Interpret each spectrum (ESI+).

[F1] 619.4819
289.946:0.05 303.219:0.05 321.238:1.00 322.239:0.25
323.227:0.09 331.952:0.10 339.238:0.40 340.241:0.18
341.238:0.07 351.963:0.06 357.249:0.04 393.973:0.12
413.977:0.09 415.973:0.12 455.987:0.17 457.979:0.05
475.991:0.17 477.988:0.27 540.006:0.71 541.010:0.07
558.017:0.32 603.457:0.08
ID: The ion is C33H68N2O6P+. A better scan would help confirm this. tR 166 s.

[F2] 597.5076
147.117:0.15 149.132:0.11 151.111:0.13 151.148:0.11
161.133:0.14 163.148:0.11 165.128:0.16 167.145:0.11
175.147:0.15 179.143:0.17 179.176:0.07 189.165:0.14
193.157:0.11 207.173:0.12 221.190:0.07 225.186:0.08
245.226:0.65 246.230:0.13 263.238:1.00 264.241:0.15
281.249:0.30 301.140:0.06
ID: The ion is C36H69O6+. tR 168 s.

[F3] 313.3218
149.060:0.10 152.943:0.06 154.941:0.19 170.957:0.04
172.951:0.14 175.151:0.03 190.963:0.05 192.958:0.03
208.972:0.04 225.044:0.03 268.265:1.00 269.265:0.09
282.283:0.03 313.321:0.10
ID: The ion is C19H41N2O+. A better scan would help confirm this. tR 120 s.

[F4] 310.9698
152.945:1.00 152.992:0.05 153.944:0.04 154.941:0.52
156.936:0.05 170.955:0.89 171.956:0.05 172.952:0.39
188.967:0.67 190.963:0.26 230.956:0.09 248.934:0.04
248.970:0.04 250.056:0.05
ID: Likely inorganic or metal-containing ion. (p = 0.80). tR 43 s.

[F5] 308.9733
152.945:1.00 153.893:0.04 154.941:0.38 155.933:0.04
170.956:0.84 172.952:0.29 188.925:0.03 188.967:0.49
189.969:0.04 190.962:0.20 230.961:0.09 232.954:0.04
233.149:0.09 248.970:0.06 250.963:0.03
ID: Likely inorganic or metal-containing ion. (p = 0.80). tR 42 s.

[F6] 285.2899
183.175:0.12(C12H23O+ (loss of C5H14N2)) 240.232:1.00(C15H30NO+ (loss of C2H7N)) 241.235:0.23 285.290:0.03(C17H37N2O+ (precursor))
ID: [M+H]+ of C17H36N2O; probably N-[3-(Dimethylamino)propyl]dodecanamide, CCCCCCCCCCCC(=O)NCCCN(C)C or a near isomer. Class: Fatty Acyls. (p = 0.90). tR 68 s.
Chance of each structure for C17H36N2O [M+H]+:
N-[3-(Dimethylamino)propyl]dodecanamide, CCCCCCCCCCCC(=O)NCCCN(C)C 90%
something else 10%

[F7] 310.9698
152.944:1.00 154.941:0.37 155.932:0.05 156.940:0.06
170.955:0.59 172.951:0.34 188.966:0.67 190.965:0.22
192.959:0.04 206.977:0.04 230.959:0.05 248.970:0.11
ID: Likely inorganic or metal-containing ion. (p = 0.80). tR 78 s.

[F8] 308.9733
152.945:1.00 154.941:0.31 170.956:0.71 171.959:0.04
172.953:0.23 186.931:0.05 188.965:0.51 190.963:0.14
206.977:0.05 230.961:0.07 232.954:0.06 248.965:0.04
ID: Likely inorganic or metal-containing ion. (p = 0.80). tR 77 s.

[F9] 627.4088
155.068:0.04(C6H12NaO3+) 261.005:0.02 321.207:0.04 322.242:0.02
325.199:1.00(C16H30NaO5+) 326.201:0.18 327.180:0.03 477.994:0.04
624.038:0.11
ID: Ion formula probably C32H60NaO10+. (p = 0.87). tR 147 s.

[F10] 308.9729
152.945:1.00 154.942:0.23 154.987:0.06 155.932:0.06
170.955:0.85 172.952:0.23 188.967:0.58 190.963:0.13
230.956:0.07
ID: Likely inorganic or metal-containing ion. (p = 0.80). tR 119 s.

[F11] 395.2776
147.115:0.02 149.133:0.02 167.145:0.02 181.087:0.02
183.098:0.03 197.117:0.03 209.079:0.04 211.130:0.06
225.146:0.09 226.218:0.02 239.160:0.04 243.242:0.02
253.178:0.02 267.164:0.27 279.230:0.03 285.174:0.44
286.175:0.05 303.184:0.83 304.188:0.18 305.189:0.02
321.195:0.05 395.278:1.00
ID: Ion formula probably C21H40NaO5+. A better scan would help confirm this. Some main peaks are unassigned, so the spectrum may be mixed. tR 235 s.

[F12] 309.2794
147.117:1.00(C11H15+ (loss of C9H22O2)) 148.121:0.12 149.132:0.55(C11H17+ (loss of C9H20O2)) 151.111:0.28(C10H15O+ (loss of C10H22O))
151.147:0.16(C11H19+ (loss of C9H18O2)) 161.132:0.75(C12H17+ (loss of C8H20O2)) 162.135:0.12 163.148:0.43(C12H19+ (loss of C8H18O2))
165.127:0.19(C11H17O+ (loss of C9H20O)) 165.164:0.17(C12H21+ (loss of C8H16O2)) 167.143:0.15(C11H19O+ (loss of C9H18O)) 175.148:0.44
177.162:0.14 179.144:0.08 179.177:0.19 181.159:0.10(C12H21O+ (loss of C8H16O))
189.162:0.25 203.182:0.10 219.210:0.17(C16H27+ (loss of C4H10O2)) 245.227:0.94
246.228:0.16 263.237:0.52(C18H31O+ (loss of C2H6O))
ID: A weak lead: FA 18:2 ethyl ester, C20H36O2, [M+H]+. (p = 0.60). tR 260 s.

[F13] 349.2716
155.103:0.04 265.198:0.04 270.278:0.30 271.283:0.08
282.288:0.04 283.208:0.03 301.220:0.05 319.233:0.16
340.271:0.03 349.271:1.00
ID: The ion is C20H38NaO3+. Another ion of the same compound would help confirm this. tR 258 s.

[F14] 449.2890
193.082:0.09 221.157:0.07 251.127:0.17(C14H19O4+ (loss of C10H23NaO2)) 253.138:0.21
255.232:0.69(C16H31O2+ (loss of C8H11NaO4)) 265.182:0.10 267.155:0.11 329.199:0.16
330.199:0.07 335.221:0.15(C20H31O4+ (loss of C4H11NaO2)) 371.189:0.08 447.309:0.11
449.290:1.00(C24H42NaO6+ (precursor))
ID: Ion formula probably C24H42NaO6+. A better scan would help confirm this. (p = 0.69). tR 274 s.

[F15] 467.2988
155.068:0.16(C6H12NaO3+) 183.099:0.05(C8H16NaO3+) 209.080:0.04(C11H13O4+) 223.065:0.07
223.096:0.05(C12H15O4+) 229.215:0.04(C14H29O2+) 251.129:0.07 255.235:0.14
269.135:0.68(C12H22NaO5+ (loss of C12H22O2)) 270.140:0.07 307.191:0.11 325.199:0.22(C16H30NaO5+ (loss of C8H14O2))
326.205:0.07 335.221:0.16 336.215:0.04 353.229:0.08(C18H34NaO5+ (loss of C6H10O2))
383.316:0.04(C23H43O4+ (loss of CHNaO3)) 432.271:0.04 465.276:0.04 465.322:0.08
467.298:1.00(C24H44NaO7+ (precursor))
ID: C24H44NaO7+; most likely C24H44O7 as [M+Na]+. No structure assigned. (p = 0.76). tR 229 s.

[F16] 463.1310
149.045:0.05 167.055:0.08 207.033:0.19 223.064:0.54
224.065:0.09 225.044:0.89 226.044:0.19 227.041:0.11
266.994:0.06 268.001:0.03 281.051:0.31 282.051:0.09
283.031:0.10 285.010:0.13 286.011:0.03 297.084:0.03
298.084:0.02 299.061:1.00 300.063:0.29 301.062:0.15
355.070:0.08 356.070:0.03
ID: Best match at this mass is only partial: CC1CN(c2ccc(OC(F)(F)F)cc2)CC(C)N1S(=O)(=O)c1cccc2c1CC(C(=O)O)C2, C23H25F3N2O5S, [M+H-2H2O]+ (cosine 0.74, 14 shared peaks). tR 240 s.

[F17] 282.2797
149.132:0.13(C11H17+ (loss of C7H19NO)) 150.138:0.05 156.138:0.10(C9H18NO+ (loss of C9H18)) 163.148:0.13
170.156:0.09 177.164:0.05 191.178:0.06 198.225:0.07
212.202:0.09 223.208:0.04 226.216:0.05(C14H28NO+ (loss of C4H8)) 228.232:0.08(C14H30NO+ (loss of C4H6))
240.231:0.14(C15H30NO+ (loss of C3H6)) 240.269:0.33(C16H34N+ (loss of C2H2O)) 247.239:0.15 265.252:0.08(C18H33O+ (loss of NH3))
266.261:0.05 282.280:1.00(C18H36NO+ (precursor))
ID: C18H36NO+; most likely C18H35NO as [M+H]+. No structure assigned. (p = 0.87). tR 255 s.

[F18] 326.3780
184.208:0.03 186.221:0.22(C12H28N+ (loss of C10H20)) 187.228:0.03 193.082:0.05
255.119:0.02 285.169:0.02 326.378:1.00(C22H48N+ (precursor))
ID: [M]+ of C22H48N; probably Didecyl-dimethylammonium, CCCCCCCCCC[N+](C)(C)CCCCCCCCCC or a near isomer. Class: Organonitrogen compounds. A better scan would help confirm this. (p = 0.89). tR 229 s.
Chance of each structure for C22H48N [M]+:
Didecyl-dimethylammonium, CCCCCCCCCC[N+](C)(C)CCCCCCCCCC 89%
something else 11%

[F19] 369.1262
152.060:0.04 153.069:0.04 165.070:0.33(C13H9+) 166.076:0.47
167.023:0.05 167.085:0.06(C13H11+) 180.094:0.10 181.103:0.06
196.090:0.04 199.112:0.04(C14H15O+ (loss of C7H7O3P)) 233.071:0.04 241.102:0.07(C19H13+ (loss of C2H9O4P))
242.105:0.05 243.057:0.11 255.114:0.05 256.125:0.11(C20H16+•)
261.067:0.20(C14H14O3P+ (loss of C7H8O)) 265.059:0.07 275.078:0.05 279.079:0.12
367.241:0.04 369.124:1.00(C21H22O4P+ (precursor))
ID: The ion is C21H22O4P+. Class: Organic phosphoric acids and derivatives. (p = 1.00). tR 211 s.

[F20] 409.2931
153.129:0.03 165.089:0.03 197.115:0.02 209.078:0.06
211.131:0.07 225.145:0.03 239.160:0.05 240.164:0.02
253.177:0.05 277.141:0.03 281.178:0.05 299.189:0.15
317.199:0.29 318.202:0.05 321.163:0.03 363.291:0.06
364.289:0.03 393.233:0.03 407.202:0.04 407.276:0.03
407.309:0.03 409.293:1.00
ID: Ion formula probably C22H42NaO5+. Another ion of the same compound would help confirm this. tR 261 s.

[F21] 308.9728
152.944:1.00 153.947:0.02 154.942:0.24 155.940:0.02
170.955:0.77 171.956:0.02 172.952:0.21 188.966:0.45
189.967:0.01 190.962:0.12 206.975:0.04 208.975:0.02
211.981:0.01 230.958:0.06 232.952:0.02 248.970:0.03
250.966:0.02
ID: Likely inorganic or metal-containing ion. (p = 0.80). tR 19 s.

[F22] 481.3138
155.066:0.13 167.065:0.07 179.066:0.06 195.176:0.06
209.085:0.06 225.109:0.07(C10H18NaO4+) 249.112:0.05(C14H17O4+) 269.136:1.00(C12H22NaO5+)
270.138:0.14 273.178:0.05 295.149:0.09 319.159:0.05
321.152:0.05 322.159:0.05 329.199:0.06 347.207:0.06(C17H31O7+ (loss of C8H15Na))
349.234:0.19 350.240:0.06 365.224:0.09 367.240:0.08
479.286:0.06 481.314:0.84(C25H46NaO7+ (precursor))
ID: Ion formula probably C25H46NaO7+. A better scan would help confirm this. (p = 0.72). tR 253 s.

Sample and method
Instrument: maXis
Study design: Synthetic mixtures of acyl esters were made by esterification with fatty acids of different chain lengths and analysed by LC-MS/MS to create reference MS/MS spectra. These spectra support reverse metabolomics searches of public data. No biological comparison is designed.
Material: synthetic acyl ester mixture with fatty acid C14:0
Run type: standard
Method: LC-MS/MS, maXis Q-ToF, positive mode
Title: Synthetic mixtures of acyl esters
Accession: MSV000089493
